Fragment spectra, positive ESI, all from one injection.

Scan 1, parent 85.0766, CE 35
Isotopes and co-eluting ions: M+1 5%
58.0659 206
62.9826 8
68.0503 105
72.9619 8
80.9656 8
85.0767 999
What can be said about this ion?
Best ion formula, uncertain: C4H9N2+. (p = 0.90). RT 24.6 min.

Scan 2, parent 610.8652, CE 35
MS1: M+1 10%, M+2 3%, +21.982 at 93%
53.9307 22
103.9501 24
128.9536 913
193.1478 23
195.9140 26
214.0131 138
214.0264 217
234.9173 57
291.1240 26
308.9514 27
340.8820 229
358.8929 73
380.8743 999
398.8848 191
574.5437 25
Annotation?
Reads as inorganic or metal-containing ion. (p = 0.80). RT 24.6 min.

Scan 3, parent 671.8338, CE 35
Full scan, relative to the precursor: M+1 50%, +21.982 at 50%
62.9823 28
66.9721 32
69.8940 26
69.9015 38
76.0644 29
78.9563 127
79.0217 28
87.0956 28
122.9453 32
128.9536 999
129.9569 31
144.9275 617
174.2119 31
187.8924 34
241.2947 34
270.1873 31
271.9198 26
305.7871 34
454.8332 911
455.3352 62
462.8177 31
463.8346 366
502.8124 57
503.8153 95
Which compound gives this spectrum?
Reads as inorganic or metal-containing ion. (p = 0.80). RT 24.7 min.

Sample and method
Instrument: Q Exactive
Sample metadata: method: HILIC positive mode DDA; dose: 90 nM; setting: Puget Sound seawater, 8 m depth, summer; treatment: 13C7,15N-labelled homarine; time: 6 hours; latitude and longitude as deposited: 48.15 N, 123.01 W; material: marine particulate matter on filter
Study: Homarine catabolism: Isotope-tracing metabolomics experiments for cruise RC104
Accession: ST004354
